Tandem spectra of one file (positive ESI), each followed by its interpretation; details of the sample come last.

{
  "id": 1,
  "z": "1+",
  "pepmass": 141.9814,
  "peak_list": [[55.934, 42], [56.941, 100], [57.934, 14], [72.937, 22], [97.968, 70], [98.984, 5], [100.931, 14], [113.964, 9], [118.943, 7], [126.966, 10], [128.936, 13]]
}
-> Reads as inorganic or metal-containing ion. RT = 964 s

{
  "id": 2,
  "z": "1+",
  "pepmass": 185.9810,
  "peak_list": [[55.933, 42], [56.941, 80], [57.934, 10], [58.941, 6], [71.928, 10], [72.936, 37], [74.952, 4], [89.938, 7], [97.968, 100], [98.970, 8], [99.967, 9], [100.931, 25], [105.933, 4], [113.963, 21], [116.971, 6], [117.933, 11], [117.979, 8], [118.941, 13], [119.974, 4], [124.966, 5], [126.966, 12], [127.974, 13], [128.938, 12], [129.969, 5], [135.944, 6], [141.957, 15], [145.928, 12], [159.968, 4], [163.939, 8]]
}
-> Reads as inorganic or metal-containing ion. RT = 975 s

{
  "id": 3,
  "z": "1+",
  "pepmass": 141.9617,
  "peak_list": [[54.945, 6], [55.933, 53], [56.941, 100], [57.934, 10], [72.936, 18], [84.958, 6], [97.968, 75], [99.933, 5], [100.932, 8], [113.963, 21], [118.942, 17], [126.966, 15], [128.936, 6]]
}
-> Reads as inorganic or metal-containing ion. RT = 991 s

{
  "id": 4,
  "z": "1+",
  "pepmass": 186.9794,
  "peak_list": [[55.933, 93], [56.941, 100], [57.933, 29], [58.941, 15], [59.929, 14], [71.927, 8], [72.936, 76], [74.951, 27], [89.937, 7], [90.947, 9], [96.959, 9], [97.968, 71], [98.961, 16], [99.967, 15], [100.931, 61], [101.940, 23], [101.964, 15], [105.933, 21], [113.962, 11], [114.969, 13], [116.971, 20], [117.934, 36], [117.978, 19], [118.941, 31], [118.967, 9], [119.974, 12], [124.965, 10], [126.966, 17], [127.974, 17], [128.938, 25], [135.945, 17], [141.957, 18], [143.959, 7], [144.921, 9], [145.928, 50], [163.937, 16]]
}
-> Reads as inorganic or metal-containing ion. RT = 1002 s

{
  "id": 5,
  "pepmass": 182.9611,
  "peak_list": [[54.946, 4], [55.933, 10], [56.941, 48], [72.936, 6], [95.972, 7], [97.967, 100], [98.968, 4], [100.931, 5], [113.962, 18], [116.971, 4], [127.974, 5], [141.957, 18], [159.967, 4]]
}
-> Reads as inorganic or metal-containing ion. RT = 1004 s

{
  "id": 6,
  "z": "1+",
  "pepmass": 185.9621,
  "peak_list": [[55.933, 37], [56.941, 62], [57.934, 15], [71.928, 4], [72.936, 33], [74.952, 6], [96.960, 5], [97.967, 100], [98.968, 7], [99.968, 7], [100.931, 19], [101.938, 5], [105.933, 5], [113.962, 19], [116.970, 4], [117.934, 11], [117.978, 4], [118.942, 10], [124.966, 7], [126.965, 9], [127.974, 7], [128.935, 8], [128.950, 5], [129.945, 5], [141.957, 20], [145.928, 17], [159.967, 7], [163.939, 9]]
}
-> Reads as inorganic or metal-containing ion. RT = 1034 s

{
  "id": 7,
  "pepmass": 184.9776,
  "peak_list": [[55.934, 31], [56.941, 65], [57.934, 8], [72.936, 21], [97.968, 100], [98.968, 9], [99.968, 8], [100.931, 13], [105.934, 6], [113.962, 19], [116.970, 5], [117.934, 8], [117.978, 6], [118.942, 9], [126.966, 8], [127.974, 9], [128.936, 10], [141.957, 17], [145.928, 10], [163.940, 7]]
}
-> Reads as inorganic or metal-containing ion. RT = 1039 s

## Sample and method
Instrument: impact II
Sample metadata: run type: pooled QC
Study: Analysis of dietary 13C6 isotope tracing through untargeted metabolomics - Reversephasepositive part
Keywords: Kidney
